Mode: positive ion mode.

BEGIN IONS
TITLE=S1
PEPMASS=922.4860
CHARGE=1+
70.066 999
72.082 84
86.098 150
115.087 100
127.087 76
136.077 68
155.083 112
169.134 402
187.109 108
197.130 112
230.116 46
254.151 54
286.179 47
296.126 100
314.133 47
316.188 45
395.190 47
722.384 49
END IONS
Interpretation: Small ions: 169.134 C9H17N2O+, 136.077 C8H10NO+, 127.087 C6H11N2O+, 115.087 C5H11N2O+. Eluted at 5.9 min.

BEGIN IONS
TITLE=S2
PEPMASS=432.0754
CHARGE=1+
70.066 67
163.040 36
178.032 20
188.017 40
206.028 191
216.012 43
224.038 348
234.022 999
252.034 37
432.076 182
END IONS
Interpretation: Formula candidates: C20H18NO8S+ (score 0.36, explains 74%); C12H22N3O10S2+ (score 0.09, explains 82%). Eluted at 6.6 min.

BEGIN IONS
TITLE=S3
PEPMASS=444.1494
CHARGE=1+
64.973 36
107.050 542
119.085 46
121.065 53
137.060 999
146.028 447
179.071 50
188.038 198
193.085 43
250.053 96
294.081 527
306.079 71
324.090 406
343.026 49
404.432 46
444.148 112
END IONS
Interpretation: Small ions: 137.060 C8H9O2+, 121.065 C8H9O+, 107.050 C7H7O+. Eluted at 8.5 min.

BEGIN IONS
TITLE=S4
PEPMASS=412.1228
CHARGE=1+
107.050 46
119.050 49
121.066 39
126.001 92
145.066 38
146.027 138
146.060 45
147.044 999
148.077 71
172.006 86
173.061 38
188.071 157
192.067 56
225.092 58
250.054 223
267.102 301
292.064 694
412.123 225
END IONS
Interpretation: Ion C22H22NO5S+, likely [M+H]+ of C22H21NO5S; structure open. Eluted at 8.5 min.
Fragment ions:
107.050 C7H7O+
119.050 C8H7O+
126.001 C5H4NOS+
146.027 C5H8NO2S+
146.060 C9H8NO+
147.044 C9H7O2+
148.077 C9H10NO+
172.006 C6H6NO3S+
188.071 C11H10NO2+
192.067 C10H10NO3+
225.092 C15H13O2+
250.054 C12H12NO3S+
267.102 C17H15O3+
292.064 C14H14NO4S+
412.123 C22H22NO5S+ precursor

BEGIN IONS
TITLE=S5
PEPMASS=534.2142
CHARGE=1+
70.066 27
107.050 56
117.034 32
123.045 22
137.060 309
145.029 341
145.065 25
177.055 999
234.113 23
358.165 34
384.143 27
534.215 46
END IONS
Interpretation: Formula candidates: C30H32NO8+ (score 0.68, explains 77%); C25H37NNaO8S+ (score 0.13, explains 84%). Top candidate: [M+H]+ of C30H31NO8. Assuming C30H32NO8+: fragments: 177.055 C10H9O3+, 145.029 C9H5O2+, 137.060 C8H9O2+, 107.050 C7H7O+. Eluted at 8.6 min.

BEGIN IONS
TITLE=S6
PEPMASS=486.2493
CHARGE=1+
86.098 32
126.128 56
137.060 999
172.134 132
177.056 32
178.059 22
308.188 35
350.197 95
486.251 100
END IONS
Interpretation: Small ions: 172.134 C9H18NO2+, 137.060 C8H9O2+, 126.128 C8H16N+. Eluted at 9.6 min.

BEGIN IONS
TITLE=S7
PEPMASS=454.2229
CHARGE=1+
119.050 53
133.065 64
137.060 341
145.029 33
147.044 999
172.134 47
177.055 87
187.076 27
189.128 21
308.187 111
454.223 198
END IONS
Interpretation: Best ion formula, uncertain: C26H32NO6+. Eluted at 9.7 min.
Fragment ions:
119.050 C8H7O+
133.065 C9H9O+
137.060 C8H9O2+
147.044 C9H7O2+
172.134 C9H18NO2+
177.055 C10H9O3+
308.187 C17H26NO4+
454.223 C26H32NO6+ precursor

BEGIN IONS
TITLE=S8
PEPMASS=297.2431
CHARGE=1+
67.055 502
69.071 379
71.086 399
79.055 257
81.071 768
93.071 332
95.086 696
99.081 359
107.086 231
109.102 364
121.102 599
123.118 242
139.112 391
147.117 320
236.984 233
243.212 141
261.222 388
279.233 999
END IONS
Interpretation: Composition C18H33O3+; not identified further. This scan alone may not settle the call. Eluted at 10.5 min.
Fragment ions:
67.055 C5H7+
69.071 C5H9+
71.086 C5H11+
79.055 C6H7+
81.071 C6H9+
93.071 C7H9+
95.086 C7H11+
99.081 C6H11O+
107.086 C8H11+
109.102 C8H13+
121.102 C9H13+
123.118 C9H15+
139.112 C9H15O+
147.117 C11H15+
243.212 C18H27+
261.222 C18H29O+
279.233 C18H31O2+

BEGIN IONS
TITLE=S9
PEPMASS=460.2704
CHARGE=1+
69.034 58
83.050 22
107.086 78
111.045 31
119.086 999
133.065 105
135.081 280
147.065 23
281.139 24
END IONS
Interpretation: Formula candidates: C26H38NO6+ (score 0.88, explains 79%). Assuming C26H38NO6+: peaks explained: 135.081 C9H11O+, 133.065 C9H9O+, 119.086 C9H11+, 107.086 C8H11+, 69.034 C4H5O+. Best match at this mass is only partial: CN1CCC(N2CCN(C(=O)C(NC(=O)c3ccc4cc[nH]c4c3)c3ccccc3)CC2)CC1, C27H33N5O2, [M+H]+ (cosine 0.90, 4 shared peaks). Eluted at 10.8 min.

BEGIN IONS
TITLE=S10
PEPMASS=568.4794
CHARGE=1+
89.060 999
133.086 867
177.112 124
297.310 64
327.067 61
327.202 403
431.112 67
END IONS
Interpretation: Ion C30H66NO8+, likely [M+NH4]+ of C30H62O8; structure open. Eluted at 11.9 min.
Possible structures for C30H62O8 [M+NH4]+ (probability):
CCCCCCCCCCCCCCCCOCCOCCOCCOCCOCCOCCOCCO (0.43)
CCCCCCCCC(CCCCCC)COCCOCCOCCOCCOCCOCCOCCO (0.04)
something else (0.53)
Fragment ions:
327.202 C14H31O8+

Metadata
Species: Bifidobacterium longum
MS platform: Q Exactive
Extract: methanol-water 1:1
Method: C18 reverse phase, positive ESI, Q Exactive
Treatment: chemical mixture added
Strain: ATCC 15697
Time: 24 h
Dataset: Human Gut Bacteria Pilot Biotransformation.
Tags: biotransformation, hamburger
Accession: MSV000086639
